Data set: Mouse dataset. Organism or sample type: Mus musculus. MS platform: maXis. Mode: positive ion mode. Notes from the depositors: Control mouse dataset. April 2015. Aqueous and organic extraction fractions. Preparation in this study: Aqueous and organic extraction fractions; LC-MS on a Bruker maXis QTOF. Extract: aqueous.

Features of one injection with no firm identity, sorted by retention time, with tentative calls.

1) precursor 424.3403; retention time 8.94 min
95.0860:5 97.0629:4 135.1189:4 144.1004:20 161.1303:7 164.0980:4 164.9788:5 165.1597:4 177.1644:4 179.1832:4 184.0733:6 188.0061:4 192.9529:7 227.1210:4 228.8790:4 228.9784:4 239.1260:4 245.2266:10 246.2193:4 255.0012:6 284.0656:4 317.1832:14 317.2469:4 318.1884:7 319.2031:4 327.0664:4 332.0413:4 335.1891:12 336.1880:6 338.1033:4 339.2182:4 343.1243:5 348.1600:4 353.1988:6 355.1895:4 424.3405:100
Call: Best ion formula, uncertain: C25H46NO4+.

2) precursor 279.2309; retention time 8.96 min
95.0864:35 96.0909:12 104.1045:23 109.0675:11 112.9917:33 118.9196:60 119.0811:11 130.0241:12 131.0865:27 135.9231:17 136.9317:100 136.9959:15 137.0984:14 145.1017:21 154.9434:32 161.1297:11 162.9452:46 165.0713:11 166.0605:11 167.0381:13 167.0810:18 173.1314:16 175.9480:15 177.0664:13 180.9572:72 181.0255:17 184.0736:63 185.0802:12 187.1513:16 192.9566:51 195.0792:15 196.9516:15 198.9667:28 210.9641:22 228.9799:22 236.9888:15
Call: Formula: undetermined. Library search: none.

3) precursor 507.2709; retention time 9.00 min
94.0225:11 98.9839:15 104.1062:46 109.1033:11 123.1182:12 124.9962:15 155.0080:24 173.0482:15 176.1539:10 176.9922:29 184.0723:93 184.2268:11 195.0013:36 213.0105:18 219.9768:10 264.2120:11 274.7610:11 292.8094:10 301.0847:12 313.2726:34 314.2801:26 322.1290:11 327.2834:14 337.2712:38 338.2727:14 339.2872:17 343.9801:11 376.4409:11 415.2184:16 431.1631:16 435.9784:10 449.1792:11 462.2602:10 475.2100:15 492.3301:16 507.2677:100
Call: By mass alone: 104.1062 C5H14NO+. Often a marker: 104.1062 (choline); isomers are possible. Formula: undetermined. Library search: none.

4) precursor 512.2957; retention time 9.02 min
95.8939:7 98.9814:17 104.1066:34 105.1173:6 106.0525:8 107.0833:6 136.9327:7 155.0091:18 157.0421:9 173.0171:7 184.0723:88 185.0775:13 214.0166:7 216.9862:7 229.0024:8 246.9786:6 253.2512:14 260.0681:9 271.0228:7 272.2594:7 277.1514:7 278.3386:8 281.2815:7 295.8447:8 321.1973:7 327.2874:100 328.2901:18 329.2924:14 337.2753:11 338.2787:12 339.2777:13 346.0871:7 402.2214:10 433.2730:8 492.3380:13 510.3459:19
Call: Fragments: 327.2874 C20H39O3+, 184.0723 C5H15NO4P+, 155.0091 C3H8O5P+, 104.1066 C5H14NO+. Tentatively the lipid LPS 17:0 (C23H46NO9P, [M+H]+).

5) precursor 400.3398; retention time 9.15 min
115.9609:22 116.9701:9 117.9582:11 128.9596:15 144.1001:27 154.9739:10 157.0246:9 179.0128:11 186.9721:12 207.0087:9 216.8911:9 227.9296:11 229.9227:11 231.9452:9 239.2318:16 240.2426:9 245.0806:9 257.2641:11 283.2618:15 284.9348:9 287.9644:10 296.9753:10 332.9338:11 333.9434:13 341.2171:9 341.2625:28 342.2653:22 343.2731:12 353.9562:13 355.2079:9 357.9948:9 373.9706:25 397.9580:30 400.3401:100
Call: Best ion formula, uncertain: C23H46NO4+. Some main peaks are unassigned, so the spectrum may be mixed.

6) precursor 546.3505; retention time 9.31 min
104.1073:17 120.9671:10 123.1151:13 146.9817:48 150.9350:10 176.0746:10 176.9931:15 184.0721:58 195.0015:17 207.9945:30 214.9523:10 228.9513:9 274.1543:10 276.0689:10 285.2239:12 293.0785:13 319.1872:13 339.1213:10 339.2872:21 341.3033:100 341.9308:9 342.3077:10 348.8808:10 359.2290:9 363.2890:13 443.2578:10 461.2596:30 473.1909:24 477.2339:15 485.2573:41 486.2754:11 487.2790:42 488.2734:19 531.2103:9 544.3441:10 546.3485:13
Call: Mass differences fit C3H9N to 487.2790. Main product ions: 487.2790 C23H45NaO7P+, 461.2596 C21H43NaO7P+, 341.3033 C21H41O3+, 146.9817 C2H5NaO4P+. Tentatively the lipid LPC 18:0 or its isomer PC O-18:0 (C26H54NO7P, [M+Na]+).

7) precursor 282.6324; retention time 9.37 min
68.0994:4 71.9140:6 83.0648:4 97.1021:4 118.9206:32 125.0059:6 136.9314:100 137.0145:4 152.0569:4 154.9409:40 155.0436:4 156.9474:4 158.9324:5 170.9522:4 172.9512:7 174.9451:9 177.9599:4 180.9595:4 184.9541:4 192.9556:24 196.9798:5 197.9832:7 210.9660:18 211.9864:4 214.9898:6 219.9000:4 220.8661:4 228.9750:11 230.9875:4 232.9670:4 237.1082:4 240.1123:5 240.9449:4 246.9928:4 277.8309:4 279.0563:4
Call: Reads as inorganic or metal-containing ion.

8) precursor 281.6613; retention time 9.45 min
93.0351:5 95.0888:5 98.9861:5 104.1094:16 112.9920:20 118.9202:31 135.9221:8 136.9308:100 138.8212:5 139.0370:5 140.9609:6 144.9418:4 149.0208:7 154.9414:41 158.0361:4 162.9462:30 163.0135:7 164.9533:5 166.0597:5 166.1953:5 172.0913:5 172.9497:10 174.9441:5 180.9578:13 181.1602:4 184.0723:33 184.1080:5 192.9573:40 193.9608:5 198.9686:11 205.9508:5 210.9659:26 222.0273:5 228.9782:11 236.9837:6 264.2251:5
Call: Reads as inorganic or metal-containing ion.

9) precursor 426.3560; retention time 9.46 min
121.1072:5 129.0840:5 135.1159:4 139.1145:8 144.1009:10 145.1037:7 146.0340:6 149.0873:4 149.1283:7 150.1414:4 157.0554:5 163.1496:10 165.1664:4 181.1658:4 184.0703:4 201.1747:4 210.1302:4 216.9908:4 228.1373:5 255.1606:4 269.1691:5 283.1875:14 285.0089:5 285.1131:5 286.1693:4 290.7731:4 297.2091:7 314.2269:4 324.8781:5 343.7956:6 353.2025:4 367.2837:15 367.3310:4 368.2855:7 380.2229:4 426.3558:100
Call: Mass differences fit C3H9N to 367.2837. Fragments: 367.2837 C22H39O4+, 144.1009 C7H14NO2+. Best ion formula, uncertain: C25H48NO4+.

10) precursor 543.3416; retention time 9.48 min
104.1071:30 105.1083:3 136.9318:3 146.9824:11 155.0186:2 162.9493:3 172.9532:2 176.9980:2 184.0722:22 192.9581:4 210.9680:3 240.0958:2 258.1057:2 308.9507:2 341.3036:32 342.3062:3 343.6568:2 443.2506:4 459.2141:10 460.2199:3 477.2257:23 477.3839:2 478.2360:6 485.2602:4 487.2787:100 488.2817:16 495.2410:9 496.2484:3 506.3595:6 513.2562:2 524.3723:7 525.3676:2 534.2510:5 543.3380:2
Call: Mass differences fit C4H8 to 487.2787. By mass alone: 104.1071 C5H14NO+. Often a marker: 104.1071 (choline); isomers are possible. Candidate ion formulas, none certain: C31H47N2O6+ 0.13. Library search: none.

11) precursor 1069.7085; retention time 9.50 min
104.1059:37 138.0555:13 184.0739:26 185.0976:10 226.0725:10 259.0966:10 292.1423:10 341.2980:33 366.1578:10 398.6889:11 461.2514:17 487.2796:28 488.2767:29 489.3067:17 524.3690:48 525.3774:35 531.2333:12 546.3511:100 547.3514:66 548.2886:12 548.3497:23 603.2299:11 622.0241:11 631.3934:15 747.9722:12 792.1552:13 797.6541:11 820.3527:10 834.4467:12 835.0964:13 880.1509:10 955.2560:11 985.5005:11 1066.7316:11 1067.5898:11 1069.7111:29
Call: Composition C52H108N2NaO14P2+; not identified further. This scan alone may not settle the call. Some main peaks are unassigned, so the spectrum may be mixed.

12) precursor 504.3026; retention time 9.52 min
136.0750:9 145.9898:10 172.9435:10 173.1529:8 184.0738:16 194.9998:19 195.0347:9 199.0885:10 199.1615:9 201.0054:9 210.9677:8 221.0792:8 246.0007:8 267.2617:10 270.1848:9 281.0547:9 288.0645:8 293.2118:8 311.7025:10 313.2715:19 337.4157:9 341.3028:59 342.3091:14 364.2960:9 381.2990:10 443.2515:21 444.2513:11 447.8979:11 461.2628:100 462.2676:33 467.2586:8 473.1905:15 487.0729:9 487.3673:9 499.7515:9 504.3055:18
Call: Tentatively the lipid LPE 18:0 (C23H48NO7P, [M+Na]+).

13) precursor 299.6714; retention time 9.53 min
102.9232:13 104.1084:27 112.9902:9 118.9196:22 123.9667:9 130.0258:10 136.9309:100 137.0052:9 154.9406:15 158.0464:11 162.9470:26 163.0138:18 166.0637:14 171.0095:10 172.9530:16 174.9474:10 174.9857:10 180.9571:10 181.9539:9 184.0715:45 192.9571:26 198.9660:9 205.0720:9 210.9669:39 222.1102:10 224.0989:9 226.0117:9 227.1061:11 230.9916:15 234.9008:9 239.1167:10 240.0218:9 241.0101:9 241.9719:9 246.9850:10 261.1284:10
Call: Reads as inorganic or metal-containing ion.

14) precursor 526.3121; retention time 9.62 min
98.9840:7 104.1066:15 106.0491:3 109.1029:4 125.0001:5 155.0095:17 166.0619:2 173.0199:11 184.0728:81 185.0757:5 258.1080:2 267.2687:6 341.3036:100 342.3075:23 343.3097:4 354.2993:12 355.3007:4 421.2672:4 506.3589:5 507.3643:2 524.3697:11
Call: Tentatively the lipid LPS 18:0 (C24H48NO9P, [M+H]+).

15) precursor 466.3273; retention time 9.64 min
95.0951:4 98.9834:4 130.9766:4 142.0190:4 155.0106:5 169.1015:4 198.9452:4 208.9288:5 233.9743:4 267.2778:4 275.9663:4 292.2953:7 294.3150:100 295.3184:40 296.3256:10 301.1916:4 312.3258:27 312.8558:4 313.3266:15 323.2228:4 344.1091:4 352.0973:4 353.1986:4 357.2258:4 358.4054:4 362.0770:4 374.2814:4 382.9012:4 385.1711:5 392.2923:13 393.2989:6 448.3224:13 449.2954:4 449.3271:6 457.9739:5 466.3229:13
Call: Tentatively the lipid LPE O-18:1 (C23H48NO6P, [M+H]+). This scan alone may not settle the call.

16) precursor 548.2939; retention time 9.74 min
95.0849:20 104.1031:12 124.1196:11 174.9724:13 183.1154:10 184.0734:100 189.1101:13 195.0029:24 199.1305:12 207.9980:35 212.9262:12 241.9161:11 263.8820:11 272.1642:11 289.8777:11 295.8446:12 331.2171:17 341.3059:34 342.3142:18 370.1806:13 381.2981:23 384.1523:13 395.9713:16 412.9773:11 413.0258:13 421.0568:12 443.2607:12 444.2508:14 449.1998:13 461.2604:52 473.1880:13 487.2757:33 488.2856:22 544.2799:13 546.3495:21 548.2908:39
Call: Fragment formulas: 487.2757 C23H45NaO7P+, 341.3059 C21H41O3+, 207.9980 C3H8NNaO6P+, 195.0029 C3H9NaO6P+. Best ion formula, uncertain: C24H48NNaO9P+. Class: Glycerophospholipids.
